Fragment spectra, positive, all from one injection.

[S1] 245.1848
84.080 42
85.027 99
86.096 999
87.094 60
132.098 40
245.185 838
Ion C12H25N2O3+, likely [M+H]+ of C12H24N2O3; structure open. This scan alone may not settle the call. Estimated probability 0.84. Elutes at 221 s.
Ranked candidates for C12H24N2O3 [M+H]+: Leucylleucine, CC(C)CC(N)C(=O)NC(CC(C)C)C(=O)O: 0.07 | H-Leu-Ile-OH, CCC(C)C(NC(=O)C(N)CC(C)C)C(=O)O: 0.05 | something else: 0.88
Peak assignments: 84.080 C5H10N+ (C7H15NO3 lost) | 85.027 C4H5O2+ (C8H20N2O lost) | 86.096 C5H12N+ (C7H13NO3 lost) | 245.185 C12H25N2O3+ precursor

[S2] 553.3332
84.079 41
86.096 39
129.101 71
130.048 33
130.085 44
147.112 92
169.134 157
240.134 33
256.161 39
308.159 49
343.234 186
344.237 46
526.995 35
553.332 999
Small ions: 169.134 C9H17N2O+, 86.096 C5H12N+, 84.079 C5H10N+. Elutes at 222 s.

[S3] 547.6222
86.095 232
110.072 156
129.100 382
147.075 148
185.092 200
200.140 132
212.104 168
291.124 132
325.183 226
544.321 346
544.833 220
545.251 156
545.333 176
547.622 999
Small ions: 86.095 C5H12N+. Elutes at 223 s.

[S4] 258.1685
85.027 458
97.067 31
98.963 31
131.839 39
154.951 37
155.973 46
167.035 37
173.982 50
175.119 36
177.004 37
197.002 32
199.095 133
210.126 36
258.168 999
Ion formula probably C13H24NO4+. Estimated probability 0.57. Elutes at 224 s.
Peak assignments: 85.027 C4H5O2+ (C9H19NO2 lost) | 199.095 C10H15O4+ (C3H9N lost) | 258.168 C13H24NO4+ precursor

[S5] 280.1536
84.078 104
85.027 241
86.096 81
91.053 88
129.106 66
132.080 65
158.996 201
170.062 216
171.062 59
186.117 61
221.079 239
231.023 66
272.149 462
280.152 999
Ion formula C15H22NO4+; adduct and structure open. This scan alone may not settle the call. Elutes at 226 s.

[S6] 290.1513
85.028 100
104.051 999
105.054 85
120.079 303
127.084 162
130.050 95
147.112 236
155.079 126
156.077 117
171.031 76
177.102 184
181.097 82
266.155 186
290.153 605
Unassigned. Elutes at 227 s.

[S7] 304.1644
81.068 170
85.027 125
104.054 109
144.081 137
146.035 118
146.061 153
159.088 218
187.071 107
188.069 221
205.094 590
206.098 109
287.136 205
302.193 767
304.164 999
Ion formula probably C16H22N3O3+. Estimated probability 0.59. Elutes at 227 s.
Peak assignments: 81.068 C6H9+ | 85.027 C4H5O2+ | 144.081 C10H10N+ (C6H12N2O3 lost) | 188.069 C11H10NO2+ (C5H12N2O lost) | 205.094 C11H13N2O2+ (C5H9NO lost) | 287.136 C16H19N2O3+ (NH3 lost) | 304.164 C16H22N3O3+ precursor

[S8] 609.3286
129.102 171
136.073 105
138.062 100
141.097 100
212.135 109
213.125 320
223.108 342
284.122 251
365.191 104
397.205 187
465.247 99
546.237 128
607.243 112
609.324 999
Ion C33H45N4O7+, likely [M+H]+ of C33H44N4O7; structure open. This scan alone may not settle the call. Estimated probability 0.90. Elutes at 227 s.
Peak assignments: 129.102 C6H13N2O+ | 223.108 C11H15N2O3+ | 284.122 C12H18N3O5+ | 365.191 C20H29O6+ | 397.205 C18H29N4O6+ | 609.324 C33H45N4O7+ precursor

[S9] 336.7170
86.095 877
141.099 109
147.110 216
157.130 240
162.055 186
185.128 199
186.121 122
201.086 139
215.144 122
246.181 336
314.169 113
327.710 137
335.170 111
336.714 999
Small ions: 86.095 C5H12N+. Elutes at 229 s.

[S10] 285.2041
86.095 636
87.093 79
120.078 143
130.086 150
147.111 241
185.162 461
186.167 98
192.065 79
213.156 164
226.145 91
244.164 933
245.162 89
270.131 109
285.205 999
Small ions: 86.095 C5H12N+. Elutes at 230 s.

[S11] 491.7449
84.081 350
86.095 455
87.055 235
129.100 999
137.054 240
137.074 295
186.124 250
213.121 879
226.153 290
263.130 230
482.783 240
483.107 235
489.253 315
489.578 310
Small ions: 87.055 C3H7N2O+, 86.095 C5H12N+, 84.081 C5H10N+. Elutes at 230 s.

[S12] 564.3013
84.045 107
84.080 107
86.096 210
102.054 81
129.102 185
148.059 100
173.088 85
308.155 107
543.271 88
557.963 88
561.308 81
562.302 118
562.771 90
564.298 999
Ion formula probably C28H48NNaO7P+. This scan alone may not settle the call. Elutes at 232 s.

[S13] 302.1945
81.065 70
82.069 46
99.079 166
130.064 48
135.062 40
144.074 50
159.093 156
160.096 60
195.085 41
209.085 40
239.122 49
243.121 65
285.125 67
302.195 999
Ion formula probably C15H28NO5+. This scan alone may not settle the call. Elutes at 233 s.

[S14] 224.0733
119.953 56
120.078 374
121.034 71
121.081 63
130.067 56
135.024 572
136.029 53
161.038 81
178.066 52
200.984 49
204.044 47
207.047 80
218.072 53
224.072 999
Ion formula probably C11H14NO2S+. This scan alone may not settle the call. Estimated probability 0.77. Elutes at 236 s.
Peak assignments: 135.024 C8H7S+ (C3H7NO2 lost) | 178.066 C10H12NS+ (CH2O2 lost) | 207.047 C11H11O2S+ (NH3 lost) | 224.072 C11H14NO2S+ precursor

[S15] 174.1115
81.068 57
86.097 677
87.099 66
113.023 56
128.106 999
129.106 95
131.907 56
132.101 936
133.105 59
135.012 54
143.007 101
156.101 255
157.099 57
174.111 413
Tentatively N-acetyl-l-leucine, CC(=O)NC(CC(C)C)C(=O)O or a related isomer (C8H15NO3, [M+H]+). Likely class: Carboxylic acids and derivatives. This scan alone may not settle the call. Estimated probability 0.59. Elutes at 237 s.
Ranked candidates for C8H15NO3 [M+H]+: N-acetyl-l-leucine, CC(=O)NC(CC(C)C)C(=O)O: 0.59 | N-Acetyl-allo-isoleucine, CCC(C)C(NC(C)=O)C(=O)O: 0.06 | N-acetyl-d-norleucine, CCCCC(NC(C)=O)C(=O)O: 0.05 | something else: 0.30
Peak assignments: 81.068 C6H9+ (C2H7NO3 lost) | 86.097 C5H12N+ (C3H4O3 lost) | 128.106 C7H14NO+ (CH2O2 lost) | 132.101 C6H14NO2+ (C2H2O lost) | 156.101 C8H14NO2+ (H2O lost) | 174.111 C8H16NO3+ precursor

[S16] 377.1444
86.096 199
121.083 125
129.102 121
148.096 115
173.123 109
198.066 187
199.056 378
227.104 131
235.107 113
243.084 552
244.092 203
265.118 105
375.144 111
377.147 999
Tentatively Riboflavin, Cc1cc2nc3c(=O)[nH]c(=O)nc-3n(CC(O)C(O)C(O)CO)c2cc1C (C17H20N4O6, [M+H]+). Estimated probability 0.58. Elutes at 237 s.
Ranked candidates for C17H20N4O6 [M+H]+: Riboflavin, Cc1cc2nc3c(=O)[nH]c(=O)nc-3n(CC(O)C(O)C(O)CO)c2cc1C: 0.58 | Cc1ccc2c(nc3c(=O)[nH]c(=O)nc-3n2CC(O)C(O)C(O)CO)c1C: 0.12 | something else: 0.30
Peak assignments: 86.096 C5H12N+ | 129.102 C6H13N2O+ | 148.096 C6H14NO3+ | 198.066 C11H8N3O+ (C6H13NO5 lost) | 227.104 C15H15O2+ (C2H6N4O4 lost) | 235.107 C12H15N2O3+ (C5H6N2O3 lost) | 244.092 C9H14N3O5+ (C8H7NO lost) | 265.118 C13H17N2O4+ (C4H4N2O2 lost)

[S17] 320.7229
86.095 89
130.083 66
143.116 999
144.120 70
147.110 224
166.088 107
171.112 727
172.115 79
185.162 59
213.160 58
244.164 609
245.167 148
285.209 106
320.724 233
Small ions: 86.095 C5H12N+. Elutes at 238 s.

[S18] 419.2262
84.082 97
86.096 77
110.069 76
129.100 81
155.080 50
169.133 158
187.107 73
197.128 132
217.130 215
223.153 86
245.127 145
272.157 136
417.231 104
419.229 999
Small ions: 86.096 C5H12N+. Elutes at 240 s.

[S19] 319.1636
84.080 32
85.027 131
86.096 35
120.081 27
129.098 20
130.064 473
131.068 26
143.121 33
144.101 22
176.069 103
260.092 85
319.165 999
Tentatively C[N+](C)(C)CC(CC(=O)[O-])OC(=O)Cc1c[nH]c2ccccc12 (C17H22N2O4, [M+H]+). Estimated probability 0.61. Elutes at 241 s.
Ranked candidates for C17H22N2O4 [M+H]+: C[N+](C)(C)CC(CC(=O)[O-])OC(=O)Cc1c[nH]c2ccccc12: 0.61 | something else: 0.39
Peak assignments: 84.080 C5H10N+ | 85.027 C4H5O2+ | 86.096 C5H12N+ | 120.081 C8H10N+ (C9H13NO4 lost) | 130.064 C9H8N+ (C8H15NO4 lost) | 144.101 C7H14NO2+ (C10H9NO2 lost) | 176.069 C10H10NO2+ (C7H13NO2 lost) | 260.092 C14H14NO4+ (C3H9N lost) | 319.165 C17H23N2O4+ precursor

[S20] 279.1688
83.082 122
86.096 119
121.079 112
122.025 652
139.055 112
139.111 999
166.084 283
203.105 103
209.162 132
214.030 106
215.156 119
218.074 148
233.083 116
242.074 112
Tentatively H-Ile-Phe, CCC(C)C(N)C(=O)NC(Cc1ccccc1)C(=O)O or a related isomer (C15H22N2O3, [M+H]+). This scan alone may not settle the call. Estimated probability 0.54. Elutes at 241 s.
Ranked candidates for C15H22N2O3 [M+H]+: H-Leu-Phe-OH, CC(C)CC(N)C(=O)NC(Cc1ccccc1)C(=O)O: 0.30 | H-Ile-Phe, CCC(C)C(N)C(=O)NC(Cc1ccccc1)C(=O)O: 0.04 | something else: 0.66
Peak assignments: 86.096 C5H12N+ (C10H11NO3 lost) | 139.111 C9H15O+ (C6H8N2O2 lost) | 166.084 C9H12NO2+ (C6H11NO lost) | 203.105 C13H15O2+ (C2H8N2O lost) | 209.162 C12H21N2O+ (C3H2O2 lost)

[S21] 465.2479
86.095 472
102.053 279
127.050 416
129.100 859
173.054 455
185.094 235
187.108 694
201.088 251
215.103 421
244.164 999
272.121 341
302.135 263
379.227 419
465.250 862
Small ions: 102.053 C4H8NO2+, 86.095 C5H12N+. Elutes at 242 s.

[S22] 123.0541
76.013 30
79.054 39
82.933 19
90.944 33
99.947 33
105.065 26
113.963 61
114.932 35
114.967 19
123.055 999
Ion formula probably C6H7N2O+. This scan alone may not settle the call. Elutes at 244 s.

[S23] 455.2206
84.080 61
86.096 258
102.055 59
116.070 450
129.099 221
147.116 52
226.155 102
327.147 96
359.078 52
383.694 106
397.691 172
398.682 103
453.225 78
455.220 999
Small ions: 147.116 C11H15+, 116.070 C5H10NO2+, 102.055 C4H8NO2+, 86.096 C5H12N+, 84.080 C5H10N+. Elutes at 247 s.

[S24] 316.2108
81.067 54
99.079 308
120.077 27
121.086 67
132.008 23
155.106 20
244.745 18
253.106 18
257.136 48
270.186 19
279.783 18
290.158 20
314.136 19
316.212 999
Ion formula probably C16H30NO5+. Estimated probability 0.57. Elutes at 255 s.
Peak assignments: 99.079 C6H11O+ | 121.086 C5H13O3+ (C11H17NO2 lost) | 155.106 C9H15O2+ (C7H15NO3 lost) | 257.136 C13H21O5+ (C3H9N lost) | 316.212 C16H30NO5+ precursor

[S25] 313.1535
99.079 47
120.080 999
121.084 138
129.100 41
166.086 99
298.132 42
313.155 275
Tentatively Phe-Phe, NC(Cc1ccccc1)C(=O)NC(Cc1ccccc1)C(=O)O or a related isomer (C18H20N2O3, [M+H]+). Estimated probability 0.58. Elutes at 257 s.
Ranked candidates for C18H20N2O3 [M+H]+: Phe-Phe, NC(Cc1ccccc1)C(=O)NC(Cc1ccccc1)C(=O)O: 0.58 | Cc1ccc(NC(=O)NC(Cc2ccccc2)C(=O)O)cc1C: 0.04 | something else: 0.38
Peak assignments: 99.079 C6H11O+ | 120.080 C8H10N+ (C10H11NO3 lost) | 129.100 C6H13N2O+ (C12H8O2 lost) | 166.086 C9H12NO2+ (C9H9NO lost) | 313.155 C18H21N2O3+ precursor

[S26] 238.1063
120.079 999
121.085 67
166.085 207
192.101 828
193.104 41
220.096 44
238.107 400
Tentatively N-lactoyl-phenylalanine, CC(O)C(=O)NC(Cc1ccccc1)C(=O)O (C12H15NO4, [M+H]+). Estimated probability 0.61. Elutes at 259 s.
Ranked candidates for C12H15NO4 [M+H]+: N-lactoyl-phenylalanine, CC(O)C(=O)NC(Cc1ccccc1)C(=O)O: 0.61 | 3-hydroxypropionyl phenylalanine, O=C(CCO)NC(Cc1ccccc1)C(=O)O: 0.07 | something else: 0.32
Peak assignments: 120.079 C8H10N+ (C4H6O4 lost) | 166.085 C9H12NO2+ (C3H4O2 lost) | 192.101 C11H14NO2+ (CH2O2 lost) | 220.096 C12H14NO3+ (H2O lost) | 238.107 C12H16NO4+ precursor

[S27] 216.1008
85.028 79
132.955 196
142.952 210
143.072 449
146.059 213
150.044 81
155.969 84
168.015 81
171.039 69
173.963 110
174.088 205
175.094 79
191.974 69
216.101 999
Ion formula probably C13H14NO2+. Elutes at 259 s.

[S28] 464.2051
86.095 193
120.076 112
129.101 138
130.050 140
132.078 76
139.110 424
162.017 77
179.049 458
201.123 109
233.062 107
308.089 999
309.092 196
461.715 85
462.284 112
Tentatively 4-hydroxynonenal glutathione, CCCCCC(O)C(CC=O)SCC(NC(=O)CCC(N)C(=O)O)C(=O)NCC(=O)O or a related isomer (C19H33N3O8S, [M+H]+). Estimated probability 0.58. Elutes at 259 s.
Ranked candidates for C19H33N3O8S [M+H]+: 4-hydroxynonenal glutathione, CCCCCC(O)C(CC=O)SCC(NC(=O)CCC(N)C(=O)O)C(=O)NCC(=O)O: 0.32 | GSHNA, CCCCCC1OC(O)CC1SCC(NC(=O)CCC(N)C(=O)O)C(=O)NCC(=O)O: 0.27 | something else: 0.41
Peak assignments: 86.095 C5H12N+ | 120.076 C3H10N3O2+ | 129.101 C6H13N2O+ | 130.050 C5H8NO3+ | 139.110 C9H15O+ | 179.049 C13H7O+ | 201.123 C9H17N2O3+ | 308.089 C10H18N3O6S+ (C9H16O2 lost)

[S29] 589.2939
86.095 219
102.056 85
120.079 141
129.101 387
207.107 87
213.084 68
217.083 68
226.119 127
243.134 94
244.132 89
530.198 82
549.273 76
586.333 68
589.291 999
Ion formula probably C33H41N4O6+. This scan alone may not settle the call. Estimated probability 0.81. Elutes at 261 s.
Peak assignments: 86.095 C5H12N+ | 102.056 C4H8NO2+ | 120.079 C8H10N+ | 129.101 C6H13N2O+ | 207.107 C6H15N4O4+ | 213.084 C9H13N2O4+ | 244.132 C15H18NO2+ | 589.291 C33H41N4O6+ precursor

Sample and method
Organism or sample type: Mus musculus
Acquired on: maXis
Project: CalTech murine model autism study
Tags: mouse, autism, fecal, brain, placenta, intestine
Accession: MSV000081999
